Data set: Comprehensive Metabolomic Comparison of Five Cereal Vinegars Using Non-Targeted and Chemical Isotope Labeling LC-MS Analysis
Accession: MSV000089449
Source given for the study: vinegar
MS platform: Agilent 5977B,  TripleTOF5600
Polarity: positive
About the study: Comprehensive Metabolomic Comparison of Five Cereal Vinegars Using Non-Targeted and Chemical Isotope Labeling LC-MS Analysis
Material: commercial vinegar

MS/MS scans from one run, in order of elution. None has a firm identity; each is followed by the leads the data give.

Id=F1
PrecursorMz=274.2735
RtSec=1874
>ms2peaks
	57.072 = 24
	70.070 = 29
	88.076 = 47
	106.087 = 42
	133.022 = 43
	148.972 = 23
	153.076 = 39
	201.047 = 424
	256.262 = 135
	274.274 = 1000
Ion formula C16H36NO2+; adduct and structure open.

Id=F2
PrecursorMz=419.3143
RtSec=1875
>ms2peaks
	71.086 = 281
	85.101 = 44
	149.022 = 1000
Best ion formula, uncertain: C26H43O4+. The call may need more than this one scan.

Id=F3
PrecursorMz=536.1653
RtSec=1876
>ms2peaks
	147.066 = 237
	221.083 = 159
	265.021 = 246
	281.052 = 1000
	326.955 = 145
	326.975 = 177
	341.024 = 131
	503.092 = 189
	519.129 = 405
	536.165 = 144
Reads as siloxane background ion. A better scan would help confirm this. Estimated probability 0.93.

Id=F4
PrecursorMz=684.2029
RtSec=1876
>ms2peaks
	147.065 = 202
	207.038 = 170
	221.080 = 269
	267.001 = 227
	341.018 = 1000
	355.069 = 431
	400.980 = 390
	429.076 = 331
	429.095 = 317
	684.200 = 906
Reads as siloxane background ion. Estimated probability 0.95.

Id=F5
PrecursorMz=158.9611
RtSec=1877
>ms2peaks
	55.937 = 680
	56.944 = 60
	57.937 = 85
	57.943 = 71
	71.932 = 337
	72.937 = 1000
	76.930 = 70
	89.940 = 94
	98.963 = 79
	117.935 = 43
Reads as inorganic or metal-containing ion. Estimated probability 0.80.

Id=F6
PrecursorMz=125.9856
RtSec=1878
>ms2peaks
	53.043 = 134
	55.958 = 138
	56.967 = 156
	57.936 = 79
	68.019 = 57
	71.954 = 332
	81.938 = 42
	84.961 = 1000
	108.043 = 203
Reads as inorganic or metal-containing ion. Estimated probability 0.80.

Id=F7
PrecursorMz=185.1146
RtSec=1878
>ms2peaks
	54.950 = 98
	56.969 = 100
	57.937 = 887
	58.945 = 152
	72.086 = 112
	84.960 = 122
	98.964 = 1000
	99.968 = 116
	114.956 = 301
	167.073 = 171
Reads as inorganic or metal-containing ion. Estimated probability 0.80.

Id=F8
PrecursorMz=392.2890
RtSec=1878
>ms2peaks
	71.089 = 46
	149.023 = 1000 (C8H5O3+)
	150.028 = 308
	167.035 = 107
Best ion formula, uncertain: C22H38N3O3+. The call may need more than this one scan. Estimated probability 0.56.

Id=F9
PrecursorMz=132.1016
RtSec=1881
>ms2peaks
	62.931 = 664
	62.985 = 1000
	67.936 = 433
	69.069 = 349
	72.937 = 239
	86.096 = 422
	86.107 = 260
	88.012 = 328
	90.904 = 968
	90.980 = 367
Likely formula C6H13NO2 ([M+H]+, ion C6H14NO2+). Some main peaks are unassigned, so the spectrum may be mixed.

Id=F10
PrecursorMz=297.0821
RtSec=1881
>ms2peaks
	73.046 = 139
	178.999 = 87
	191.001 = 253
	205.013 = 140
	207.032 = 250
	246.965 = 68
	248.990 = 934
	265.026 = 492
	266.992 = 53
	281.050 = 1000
Reads as siloxane background ion. Estimated probability 0.95.

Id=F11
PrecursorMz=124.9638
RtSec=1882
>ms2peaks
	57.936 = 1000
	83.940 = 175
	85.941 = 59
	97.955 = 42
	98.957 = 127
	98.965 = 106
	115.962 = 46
Reads as inorganic or metal-containing ion. Estimated probability 0.80.

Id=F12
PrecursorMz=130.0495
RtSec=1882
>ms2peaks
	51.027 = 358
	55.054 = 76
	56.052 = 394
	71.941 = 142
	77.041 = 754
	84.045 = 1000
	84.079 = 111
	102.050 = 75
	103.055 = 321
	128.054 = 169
Ion formula C5H8NO3+; adduct and structure open. Some main peaks are unassigned, so the spectrum may be mixed.

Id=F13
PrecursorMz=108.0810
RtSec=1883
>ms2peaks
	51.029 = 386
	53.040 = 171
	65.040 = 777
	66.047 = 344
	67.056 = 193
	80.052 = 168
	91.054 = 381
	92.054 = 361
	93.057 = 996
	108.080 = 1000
Ion formula C7H10N+; adduct and structure open. A better scan would help confirm this.

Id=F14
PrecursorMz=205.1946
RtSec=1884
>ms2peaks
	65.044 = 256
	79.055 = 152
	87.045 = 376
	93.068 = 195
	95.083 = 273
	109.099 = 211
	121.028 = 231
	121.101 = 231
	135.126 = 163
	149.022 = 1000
Best ion formula, uncertain: C15H25+. The call may need more than this one scan. Some main peaks are unassigned, so the spectrum may be mixed.

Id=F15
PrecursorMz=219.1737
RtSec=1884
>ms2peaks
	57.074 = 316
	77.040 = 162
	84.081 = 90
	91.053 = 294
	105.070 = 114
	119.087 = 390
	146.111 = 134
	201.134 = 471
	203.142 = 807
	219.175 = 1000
Low-mass fragments fit 105.070 C8H9+.
